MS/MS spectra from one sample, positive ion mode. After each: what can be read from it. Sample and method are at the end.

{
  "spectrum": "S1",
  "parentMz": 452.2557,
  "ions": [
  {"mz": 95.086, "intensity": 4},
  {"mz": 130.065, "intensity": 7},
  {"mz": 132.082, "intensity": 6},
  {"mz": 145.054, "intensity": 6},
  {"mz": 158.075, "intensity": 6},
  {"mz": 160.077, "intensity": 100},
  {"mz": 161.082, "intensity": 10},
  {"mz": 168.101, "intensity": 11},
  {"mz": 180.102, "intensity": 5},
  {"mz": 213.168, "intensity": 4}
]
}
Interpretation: Best ion formula, uncertain: C26H34N3O4+. tR 281 s.
Fragment ions: 95.086 C7H11+; 130.065 C9H8N+; 160.077 C10H10NO+; 168.101 C9H14NO2+; 180.102 C10H14NO2+

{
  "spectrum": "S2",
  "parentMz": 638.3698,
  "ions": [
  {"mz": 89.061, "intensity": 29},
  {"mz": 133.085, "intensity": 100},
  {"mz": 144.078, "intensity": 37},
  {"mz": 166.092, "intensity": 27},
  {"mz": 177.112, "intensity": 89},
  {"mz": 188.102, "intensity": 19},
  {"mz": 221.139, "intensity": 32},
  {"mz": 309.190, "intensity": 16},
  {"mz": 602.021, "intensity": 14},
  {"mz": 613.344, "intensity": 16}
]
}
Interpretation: No confident match or formula. tR 207 s.

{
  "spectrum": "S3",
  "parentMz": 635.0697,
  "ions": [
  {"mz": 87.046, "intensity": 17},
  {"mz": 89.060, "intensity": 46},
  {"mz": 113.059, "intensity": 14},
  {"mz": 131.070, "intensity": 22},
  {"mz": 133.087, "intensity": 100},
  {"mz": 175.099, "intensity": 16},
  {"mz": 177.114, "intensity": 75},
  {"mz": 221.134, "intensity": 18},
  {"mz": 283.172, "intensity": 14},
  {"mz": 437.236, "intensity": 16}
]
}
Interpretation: Small ions: 133.087 C6H13O3+, 89.060 C4H9O2+. tR 209 s.

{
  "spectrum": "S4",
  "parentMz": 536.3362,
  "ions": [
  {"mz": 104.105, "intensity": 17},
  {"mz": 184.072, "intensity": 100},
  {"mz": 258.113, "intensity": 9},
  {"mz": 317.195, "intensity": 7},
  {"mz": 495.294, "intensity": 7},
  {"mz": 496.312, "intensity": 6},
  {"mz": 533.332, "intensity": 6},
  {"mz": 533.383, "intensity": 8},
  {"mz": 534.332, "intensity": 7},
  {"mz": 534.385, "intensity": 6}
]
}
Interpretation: Likely formula C26H50NO8P ([M+H]+, ion C26H51NO8P+). Likely class: Glycerophospholipids. tR 310 s.
Fragment ions: 184.072 C5H15NO4P+; 258.113 C15H16NO3+

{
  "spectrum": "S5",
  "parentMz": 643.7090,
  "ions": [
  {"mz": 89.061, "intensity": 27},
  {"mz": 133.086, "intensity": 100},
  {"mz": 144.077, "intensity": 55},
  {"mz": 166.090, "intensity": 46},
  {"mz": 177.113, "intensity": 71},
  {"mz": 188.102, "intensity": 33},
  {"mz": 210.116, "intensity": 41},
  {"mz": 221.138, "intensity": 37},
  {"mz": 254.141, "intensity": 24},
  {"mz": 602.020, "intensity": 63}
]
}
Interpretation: Small ions: 144.077 C5H10N3O2+, 133.086 C6H13O3+. tR 207 s.

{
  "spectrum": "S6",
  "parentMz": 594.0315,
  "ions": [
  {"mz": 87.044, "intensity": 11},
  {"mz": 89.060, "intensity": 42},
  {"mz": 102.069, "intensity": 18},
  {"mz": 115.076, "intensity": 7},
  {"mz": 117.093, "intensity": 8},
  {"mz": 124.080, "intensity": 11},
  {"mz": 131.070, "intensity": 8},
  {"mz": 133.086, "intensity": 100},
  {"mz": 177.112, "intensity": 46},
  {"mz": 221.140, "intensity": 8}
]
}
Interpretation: Small ions: 115.076 C6H11O2+, 89.060 C4H9O2+, 87.044 C4H7O2+. tR 204 s.

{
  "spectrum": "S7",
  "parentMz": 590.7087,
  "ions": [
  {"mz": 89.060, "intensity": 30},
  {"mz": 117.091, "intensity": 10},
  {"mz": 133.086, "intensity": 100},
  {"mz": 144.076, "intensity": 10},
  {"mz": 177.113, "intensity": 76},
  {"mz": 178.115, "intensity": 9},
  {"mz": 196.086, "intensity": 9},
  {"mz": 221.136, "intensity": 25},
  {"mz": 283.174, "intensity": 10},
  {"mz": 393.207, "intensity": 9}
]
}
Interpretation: Small ions: 89.060 C4H9O2+. tR 203 s.

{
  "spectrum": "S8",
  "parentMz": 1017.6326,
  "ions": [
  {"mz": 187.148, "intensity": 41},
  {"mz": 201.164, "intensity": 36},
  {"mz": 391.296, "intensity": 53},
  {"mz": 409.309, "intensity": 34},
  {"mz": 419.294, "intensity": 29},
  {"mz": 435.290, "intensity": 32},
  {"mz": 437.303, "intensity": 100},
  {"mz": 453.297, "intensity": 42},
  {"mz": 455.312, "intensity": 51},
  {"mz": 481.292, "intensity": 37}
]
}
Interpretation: No confident match or formula. tR 231 s.

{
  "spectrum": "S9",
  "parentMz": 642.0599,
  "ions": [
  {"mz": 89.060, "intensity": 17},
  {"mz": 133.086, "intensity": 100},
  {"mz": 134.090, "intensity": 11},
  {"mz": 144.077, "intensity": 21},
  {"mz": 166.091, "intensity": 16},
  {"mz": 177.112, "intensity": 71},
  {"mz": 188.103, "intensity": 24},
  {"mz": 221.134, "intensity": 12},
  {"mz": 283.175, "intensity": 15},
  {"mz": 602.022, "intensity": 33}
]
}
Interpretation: Small ions: 144.077 C5H10N3O2+, 133.086 C6H13O3+, 89.060 C4H9O2+. tR 208 s.

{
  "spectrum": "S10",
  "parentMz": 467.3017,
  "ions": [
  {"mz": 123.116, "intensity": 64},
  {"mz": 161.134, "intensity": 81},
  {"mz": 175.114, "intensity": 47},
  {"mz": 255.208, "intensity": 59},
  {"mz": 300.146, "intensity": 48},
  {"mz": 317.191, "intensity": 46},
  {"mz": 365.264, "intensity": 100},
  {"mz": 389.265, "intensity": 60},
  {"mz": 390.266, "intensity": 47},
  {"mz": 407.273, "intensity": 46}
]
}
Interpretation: Small ions: 123.116 C9H15+. tR 299 s.

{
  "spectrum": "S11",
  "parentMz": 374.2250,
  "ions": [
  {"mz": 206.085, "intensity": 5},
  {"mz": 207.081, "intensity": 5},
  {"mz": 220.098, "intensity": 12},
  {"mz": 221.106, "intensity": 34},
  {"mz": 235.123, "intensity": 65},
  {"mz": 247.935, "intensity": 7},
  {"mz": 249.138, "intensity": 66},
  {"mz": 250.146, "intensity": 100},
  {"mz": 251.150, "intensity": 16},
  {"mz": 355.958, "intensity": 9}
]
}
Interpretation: Ranked ion formulas (unconfirmed): C24H28N3O+ (score 0.36, explains 41%). tR 232 s.

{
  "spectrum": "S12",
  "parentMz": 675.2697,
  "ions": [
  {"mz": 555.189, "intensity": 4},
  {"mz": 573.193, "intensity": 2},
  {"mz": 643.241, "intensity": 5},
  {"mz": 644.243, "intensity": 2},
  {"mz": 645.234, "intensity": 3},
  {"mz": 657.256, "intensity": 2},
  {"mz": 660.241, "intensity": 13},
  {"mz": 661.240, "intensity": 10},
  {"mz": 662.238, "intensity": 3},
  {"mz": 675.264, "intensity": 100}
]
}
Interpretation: Mass differences fit H2O to 657.256, CH4O to 643.241. tR 308 s.

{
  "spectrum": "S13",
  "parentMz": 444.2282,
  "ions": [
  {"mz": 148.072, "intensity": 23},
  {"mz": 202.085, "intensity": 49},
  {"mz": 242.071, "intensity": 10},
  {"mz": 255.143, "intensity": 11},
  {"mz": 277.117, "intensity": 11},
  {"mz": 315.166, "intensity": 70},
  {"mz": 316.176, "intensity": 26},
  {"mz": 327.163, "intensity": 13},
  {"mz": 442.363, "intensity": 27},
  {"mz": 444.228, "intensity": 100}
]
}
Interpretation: Best ion formula, uncertain: C25H31N3NaO3+. This scan alone may not settle the call. tR 271 s.
Fragment ions: 148.072 C4H10N3O3+; 202.085 C10H13NNaO2+; 315.166 C16H24N2NaO3+; 316.176 C16H25N2NaO3+•; 327.163 C23H21NO+•; 444.228 precursor

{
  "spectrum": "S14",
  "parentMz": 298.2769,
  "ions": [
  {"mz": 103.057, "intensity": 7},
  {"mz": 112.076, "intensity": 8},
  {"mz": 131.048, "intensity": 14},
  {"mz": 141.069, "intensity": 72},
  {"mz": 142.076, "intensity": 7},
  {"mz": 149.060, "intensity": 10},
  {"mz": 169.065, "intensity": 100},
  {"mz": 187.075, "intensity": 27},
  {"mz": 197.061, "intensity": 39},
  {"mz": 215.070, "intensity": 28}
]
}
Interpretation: Not annotated. tR 269 s.

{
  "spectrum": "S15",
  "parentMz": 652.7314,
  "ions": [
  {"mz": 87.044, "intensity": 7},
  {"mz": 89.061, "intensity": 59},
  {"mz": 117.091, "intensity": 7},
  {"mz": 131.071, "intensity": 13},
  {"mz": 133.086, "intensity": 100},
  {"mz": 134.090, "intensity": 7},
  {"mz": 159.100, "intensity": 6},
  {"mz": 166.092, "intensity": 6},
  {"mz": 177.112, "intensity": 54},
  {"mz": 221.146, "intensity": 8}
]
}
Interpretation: Small ions: 131.071 C6H11O3+, 117.091 C6H13O2+, 89.061 C4H9O2+, 87.044 C4H7O2+. tR 211 s.

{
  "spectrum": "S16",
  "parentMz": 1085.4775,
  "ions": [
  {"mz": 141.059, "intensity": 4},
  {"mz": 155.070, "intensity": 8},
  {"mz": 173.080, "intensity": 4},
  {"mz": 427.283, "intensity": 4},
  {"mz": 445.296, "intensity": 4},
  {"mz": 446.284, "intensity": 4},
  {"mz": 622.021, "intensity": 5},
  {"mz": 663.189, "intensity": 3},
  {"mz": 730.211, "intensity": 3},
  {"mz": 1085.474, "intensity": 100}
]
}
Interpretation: Likely formula C50H78O24 ([M+Na]+, ion C50H78NaO24+). Likely class: Steroids and steroid derivatives. Another ion of the same compound would help confirm this. tR 248 s.
Fragment ions: 155.070 C8H11O3+; 445.296 C27H41O5+; 663.189 C29H36NaO16+; 730.211 C26H43NaO22+•; 1085.474 precursor

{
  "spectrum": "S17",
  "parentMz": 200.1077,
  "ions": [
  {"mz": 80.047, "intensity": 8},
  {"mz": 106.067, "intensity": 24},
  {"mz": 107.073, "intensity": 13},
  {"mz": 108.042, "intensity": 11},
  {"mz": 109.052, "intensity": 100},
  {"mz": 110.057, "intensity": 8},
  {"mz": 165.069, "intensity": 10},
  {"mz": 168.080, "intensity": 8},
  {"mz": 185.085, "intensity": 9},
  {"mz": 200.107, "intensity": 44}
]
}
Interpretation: Likely formula C13H13NO ([M+H]+, ion C13H14NO+). Likely class: Benzene and substituted derivatives. This scan alone may not settle the call. tR 272 s.
Fragment ions: 107.073 C7H9N+•; 109.052 C6H7NO+•; 168.080 C12H10N+ (loss of CH4O); 200.107 precursor

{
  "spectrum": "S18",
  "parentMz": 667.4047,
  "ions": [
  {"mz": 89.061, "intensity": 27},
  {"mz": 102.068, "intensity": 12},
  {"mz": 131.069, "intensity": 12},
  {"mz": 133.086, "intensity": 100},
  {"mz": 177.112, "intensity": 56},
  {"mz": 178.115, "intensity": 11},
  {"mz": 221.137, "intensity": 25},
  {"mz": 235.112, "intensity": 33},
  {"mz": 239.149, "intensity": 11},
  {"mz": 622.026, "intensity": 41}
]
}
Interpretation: Unknown. tR 212 s.

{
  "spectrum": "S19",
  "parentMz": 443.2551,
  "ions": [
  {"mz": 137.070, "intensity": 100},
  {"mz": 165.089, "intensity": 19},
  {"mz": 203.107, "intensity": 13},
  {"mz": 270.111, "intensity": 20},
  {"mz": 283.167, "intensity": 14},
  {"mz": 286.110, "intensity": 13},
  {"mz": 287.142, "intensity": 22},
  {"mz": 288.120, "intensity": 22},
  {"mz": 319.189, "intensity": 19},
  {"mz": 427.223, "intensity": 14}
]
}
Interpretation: No annotation. tR 275 s.

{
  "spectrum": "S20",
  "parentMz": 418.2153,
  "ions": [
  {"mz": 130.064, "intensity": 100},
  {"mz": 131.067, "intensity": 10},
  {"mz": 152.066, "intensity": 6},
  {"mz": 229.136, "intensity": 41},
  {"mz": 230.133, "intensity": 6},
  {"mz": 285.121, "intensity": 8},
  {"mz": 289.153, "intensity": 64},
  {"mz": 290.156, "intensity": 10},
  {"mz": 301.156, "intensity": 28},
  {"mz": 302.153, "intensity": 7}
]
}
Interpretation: Best ion formula, uncertain: C25H28N3O3+. This scan alone may not settle the call. tR 300 s.

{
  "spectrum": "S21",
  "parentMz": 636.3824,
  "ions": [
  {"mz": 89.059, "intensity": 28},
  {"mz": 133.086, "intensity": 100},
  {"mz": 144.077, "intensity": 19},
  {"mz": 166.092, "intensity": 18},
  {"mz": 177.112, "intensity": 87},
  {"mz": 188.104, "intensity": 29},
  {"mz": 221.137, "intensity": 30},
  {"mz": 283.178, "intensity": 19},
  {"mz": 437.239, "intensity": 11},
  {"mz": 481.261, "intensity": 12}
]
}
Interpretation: Best ion formula, uncertain: C27H58NO15+. The call may need more than this one scan. tR 207 s.
Fragment ions: 89.059 C4H9O2+; 133.086 C6H13O3+; 177.112 C8H17O4+; 283.178 C15H25NO4+•
Chance of each structure for C27H54O15 [M+NH4]+: O=C(O)CCOCCOCCOCCOCCOCCOCCOCCOCCOCCOCCOCCOCCO 0.06; COC(=O)COCCOCCOCCOCCOCCOCCOCCOCCOCCOCCOCCOCCO 0.06; something else 0.88

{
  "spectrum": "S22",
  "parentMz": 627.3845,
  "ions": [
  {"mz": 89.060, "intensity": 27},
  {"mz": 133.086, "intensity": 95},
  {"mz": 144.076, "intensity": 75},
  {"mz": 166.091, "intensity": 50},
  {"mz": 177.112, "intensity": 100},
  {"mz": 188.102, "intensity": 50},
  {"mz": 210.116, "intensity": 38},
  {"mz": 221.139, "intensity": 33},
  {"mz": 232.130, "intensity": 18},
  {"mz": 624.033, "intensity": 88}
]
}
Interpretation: Small ions: 144.076 C5H10N3O2+, 133.086 C6H13O3+, 89.060 C4H9O2+. tR 206 s.

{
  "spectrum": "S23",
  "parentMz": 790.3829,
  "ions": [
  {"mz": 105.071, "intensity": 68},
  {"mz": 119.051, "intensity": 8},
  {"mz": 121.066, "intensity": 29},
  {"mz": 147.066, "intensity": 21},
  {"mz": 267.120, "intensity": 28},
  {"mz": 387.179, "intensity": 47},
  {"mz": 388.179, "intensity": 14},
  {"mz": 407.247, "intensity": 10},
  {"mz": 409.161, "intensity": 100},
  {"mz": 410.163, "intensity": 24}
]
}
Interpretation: Best ion formula, uncertain: C44H56NO12+. Another ion of the same compound would help confirm this. tR 293 s.
Fragment ions: 105.071 C8H9+; 147.066 C6H11O4+; 387.179 C22H27O6+; 407.247 C26H33NO3+•; 409.161 C31H21O+

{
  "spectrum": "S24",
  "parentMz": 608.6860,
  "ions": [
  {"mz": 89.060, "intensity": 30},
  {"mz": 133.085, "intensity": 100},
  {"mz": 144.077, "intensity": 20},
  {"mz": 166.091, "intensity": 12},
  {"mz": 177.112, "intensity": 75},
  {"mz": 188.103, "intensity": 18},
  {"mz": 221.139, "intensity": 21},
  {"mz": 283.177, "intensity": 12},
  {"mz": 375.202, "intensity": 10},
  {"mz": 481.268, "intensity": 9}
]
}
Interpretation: Small ions: 89.060 C4H9O2+. tR 205 s.

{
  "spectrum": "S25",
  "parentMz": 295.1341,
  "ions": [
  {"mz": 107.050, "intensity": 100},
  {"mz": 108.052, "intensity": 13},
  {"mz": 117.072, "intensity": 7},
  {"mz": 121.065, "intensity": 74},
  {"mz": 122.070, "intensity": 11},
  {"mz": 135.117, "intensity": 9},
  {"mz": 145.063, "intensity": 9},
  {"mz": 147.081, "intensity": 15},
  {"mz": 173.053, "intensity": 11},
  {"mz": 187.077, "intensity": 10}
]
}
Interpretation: Small ions: 135.117 C10H15+, 121.065 C8H9O+, 107.050 C7H7O+. tR 256 s.

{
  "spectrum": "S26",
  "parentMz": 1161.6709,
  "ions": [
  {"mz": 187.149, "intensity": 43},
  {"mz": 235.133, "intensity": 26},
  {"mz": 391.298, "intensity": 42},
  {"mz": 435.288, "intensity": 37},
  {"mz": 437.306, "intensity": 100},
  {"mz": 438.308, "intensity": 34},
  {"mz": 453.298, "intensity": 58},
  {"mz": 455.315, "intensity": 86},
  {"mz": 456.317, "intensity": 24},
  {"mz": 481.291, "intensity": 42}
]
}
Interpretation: No confident match or formula. tR 232 s.

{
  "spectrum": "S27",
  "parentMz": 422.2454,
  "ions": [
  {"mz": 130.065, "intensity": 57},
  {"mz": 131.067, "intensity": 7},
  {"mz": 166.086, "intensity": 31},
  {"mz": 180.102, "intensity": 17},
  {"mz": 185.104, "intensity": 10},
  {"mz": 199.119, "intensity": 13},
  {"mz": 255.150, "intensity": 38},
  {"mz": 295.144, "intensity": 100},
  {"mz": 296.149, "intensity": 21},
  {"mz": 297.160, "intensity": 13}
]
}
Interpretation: Likely formula C25H31N3O3 ([M+H]+, ion C25H32N3O3+). This scan alone may not settle the call. tR 263 s.
Fragment ions: 130.065 C9H8N+; 166.086 C9H12NO2+; 180.102 C10H14NO2+; 255.150 C16H19N2O+; 295.144 C18H19N2O2+; 297.160 C18H21N2O2+

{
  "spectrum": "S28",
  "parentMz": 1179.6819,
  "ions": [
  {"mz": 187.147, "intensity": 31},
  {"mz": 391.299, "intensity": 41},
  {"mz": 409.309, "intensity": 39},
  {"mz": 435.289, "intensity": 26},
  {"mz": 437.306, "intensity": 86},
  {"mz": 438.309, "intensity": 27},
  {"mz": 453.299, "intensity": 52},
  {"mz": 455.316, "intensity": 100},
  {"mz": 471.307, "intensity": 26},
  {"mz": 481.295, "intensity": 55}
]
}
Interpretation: Unassigned. tR 231 s.

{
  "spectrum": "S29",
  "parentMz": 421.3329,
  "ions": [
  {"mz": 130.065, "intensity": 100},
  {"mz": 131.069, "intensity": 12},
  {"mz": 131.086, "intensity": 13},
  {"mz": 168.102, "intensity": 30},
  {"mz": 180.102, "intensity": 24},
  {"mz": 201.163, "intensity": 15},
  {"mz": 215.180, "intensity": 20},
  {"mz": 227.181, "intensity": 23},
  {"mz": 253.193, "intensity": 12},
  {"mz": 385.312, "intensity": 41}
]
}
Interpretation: Best ion formula, uncertain: C26H45O4+. Another ion of the same compound would help confirm this. Much of the strong signal is not assigned to this ion. tR 274 s.

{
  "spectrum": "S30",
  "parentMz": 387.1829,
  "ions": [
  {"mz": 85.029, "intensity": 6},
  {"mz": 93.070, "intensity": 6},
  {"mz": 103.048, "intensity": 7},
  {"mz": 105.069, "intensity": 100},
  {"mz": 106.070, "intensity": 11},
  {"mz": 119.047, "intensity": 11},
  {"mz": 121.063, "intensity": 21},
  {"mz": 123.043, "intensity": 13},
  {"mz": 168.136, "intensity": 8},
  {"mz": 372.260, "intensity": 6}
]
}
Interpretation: Best ion formula, uncertain: C22H27O6+. Another ion of the same compound would help confirm this. tR 290 s.
Fragment ions: 85.029 C4H5O2+; 93.070 C7H9+; 105.069 C8H9+

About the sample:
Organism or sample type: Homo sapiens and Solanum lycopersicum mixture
Instrument: maXis
Extract: 70/30 methanol/water, SPE Oasis HLB
Material: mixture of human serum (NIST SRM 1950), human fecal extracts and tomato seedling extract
Serum percent: 0
Data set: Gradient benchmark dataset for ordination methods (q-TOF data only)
